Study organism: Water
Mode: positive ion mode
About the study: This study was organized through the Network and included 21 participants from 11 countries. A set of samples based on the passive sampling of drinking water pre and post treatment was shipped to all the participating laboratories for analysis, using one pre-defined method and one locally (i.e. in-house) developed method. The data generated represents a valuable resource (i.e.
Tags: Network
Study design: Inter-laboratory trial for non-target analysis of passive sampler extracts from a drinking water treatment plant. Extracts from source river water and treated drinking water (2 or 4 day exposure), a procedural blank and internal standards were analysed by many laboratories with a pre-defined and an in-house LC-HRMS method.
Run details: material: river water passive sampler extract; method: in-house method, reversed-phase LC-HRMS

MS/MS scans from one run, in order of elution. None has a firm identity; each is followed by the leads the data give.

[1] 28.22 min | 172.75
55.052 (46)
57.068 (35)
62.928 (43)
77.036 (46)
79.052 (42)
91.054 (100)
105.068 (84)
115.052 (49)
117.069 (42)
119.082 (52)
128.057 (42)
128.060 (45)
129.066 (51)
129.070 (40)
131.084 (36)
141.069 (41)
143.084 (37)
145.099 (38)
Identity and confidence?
Not annotated.

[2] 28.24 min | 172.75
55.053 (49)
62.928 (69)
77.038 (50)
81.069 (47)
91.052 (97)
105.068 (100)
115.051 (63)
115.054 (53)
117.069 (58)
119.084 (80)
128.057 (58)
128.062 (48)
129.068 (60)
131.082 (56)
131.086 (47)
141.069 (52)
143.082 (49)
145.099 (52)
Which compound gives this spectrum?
No annotation.

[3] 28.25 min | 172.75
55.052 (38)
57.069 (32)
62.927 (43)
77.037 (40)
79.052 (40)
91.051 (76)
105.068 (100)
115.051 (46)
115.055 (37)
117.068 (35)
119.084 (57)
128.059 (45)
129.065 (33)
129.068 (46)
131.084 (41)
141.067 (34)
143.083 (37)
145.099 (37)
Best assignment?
No confident match or formula.

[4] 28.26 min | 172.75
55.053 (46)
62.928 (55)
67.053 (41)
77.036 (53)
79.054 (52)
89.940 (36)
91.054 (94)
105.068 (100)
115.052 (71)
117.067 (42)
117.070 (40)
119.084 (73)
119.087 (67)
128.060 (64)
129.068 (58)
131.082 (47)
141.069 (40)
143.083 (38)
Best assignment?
No confident match or formula.

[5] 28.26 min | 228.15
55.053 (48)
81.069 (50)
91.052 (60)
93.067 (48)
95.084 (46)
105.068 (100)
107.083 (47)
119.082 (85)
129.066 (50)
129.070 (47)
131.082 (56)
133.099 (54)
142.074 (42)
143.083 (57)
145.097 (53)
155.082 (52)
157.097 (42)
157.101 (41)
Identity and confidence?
By mass alone: 129.070 C10H9+.

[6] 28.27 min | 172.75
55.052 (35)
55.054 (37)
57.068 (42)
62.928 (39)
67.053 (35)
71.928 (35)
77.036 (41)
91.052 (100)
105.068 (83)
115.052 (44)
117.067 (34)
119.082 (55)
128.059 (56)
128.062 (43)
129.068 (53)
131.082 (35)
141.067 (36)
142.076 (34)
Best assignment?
Unassigned.

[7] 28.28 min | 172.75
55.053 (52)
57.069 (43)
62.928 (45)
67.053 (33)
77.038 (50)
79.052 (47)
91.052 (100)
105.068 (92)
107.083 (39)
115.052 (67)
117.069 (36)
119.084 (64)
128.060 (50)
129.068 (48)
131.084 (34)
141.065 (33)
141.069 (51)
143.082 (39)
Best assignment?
No confident match or formula.

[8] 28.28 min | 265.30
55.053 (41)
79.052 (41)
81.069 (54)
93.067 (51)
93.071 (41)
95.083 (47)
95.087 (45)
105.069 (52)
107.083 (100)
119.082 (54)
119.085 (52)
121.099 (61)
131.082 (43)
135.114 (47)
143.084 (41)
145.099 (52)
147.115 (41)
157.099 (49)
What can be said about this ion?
Unknown.

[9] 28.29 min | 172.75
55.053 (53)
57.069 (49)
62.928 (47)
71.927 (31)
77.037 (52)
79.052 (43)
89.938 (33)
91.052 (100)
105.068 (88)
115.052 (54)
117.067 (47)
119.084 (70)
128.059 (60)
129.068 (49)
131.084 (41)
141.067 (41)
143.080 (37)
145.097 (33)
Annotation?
No annotation.

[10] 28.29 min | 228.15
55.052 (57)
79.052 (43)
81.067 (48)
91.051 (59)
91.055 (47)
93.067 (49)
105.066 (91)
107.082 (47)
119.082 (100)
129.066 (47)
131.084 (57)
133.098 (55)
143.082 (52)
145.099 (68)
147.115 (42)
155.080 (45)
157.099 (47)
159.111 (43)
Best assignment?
By mass alone: 107.082 C3H11N2O2+.

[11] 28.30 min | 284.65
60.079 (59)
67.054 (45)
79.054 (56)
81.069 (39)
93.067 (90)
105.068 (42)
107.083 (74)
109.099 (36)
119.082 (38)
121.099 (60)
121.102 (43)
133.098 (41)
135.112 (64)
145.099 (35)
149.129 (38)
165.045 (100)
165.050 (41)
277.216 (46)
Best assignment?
Not annotated.

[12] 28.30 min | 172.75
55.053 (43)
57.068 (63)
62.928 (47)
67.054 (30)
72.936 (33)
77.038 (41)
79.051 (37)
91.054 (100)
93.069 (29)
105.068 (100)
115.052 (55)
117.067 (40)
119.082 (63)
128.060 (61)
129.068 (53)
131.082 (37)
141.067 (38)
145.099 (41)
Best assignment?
Not annotated.

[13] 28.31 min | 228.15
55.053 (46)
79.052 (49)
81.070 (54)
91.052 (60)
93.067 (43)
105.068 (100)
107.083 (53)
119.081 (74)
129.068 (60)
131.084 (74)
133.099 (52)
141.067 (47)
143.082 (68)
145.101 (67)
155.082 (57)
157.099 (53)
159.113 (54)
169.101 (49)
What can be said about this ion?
By mass alone: 81.070 C6H9+.

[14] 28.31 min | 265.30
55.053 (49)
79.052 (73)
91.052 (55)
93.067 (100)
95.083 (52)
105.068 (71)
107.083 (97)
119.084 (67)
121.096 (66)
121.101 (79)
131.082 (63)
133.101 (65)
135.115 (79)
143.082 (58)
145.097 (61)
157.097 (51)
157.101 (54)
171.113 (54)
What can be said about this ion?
No confident match or formula.

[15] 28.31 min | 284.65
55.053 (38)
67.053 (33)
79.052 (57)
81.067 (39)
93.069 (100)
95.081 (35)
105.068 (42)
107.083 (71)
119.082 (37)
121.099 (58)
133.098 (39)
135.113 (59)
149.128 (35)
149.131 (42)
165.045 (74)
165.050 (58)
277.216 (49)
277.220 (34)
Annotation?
Not annotated.
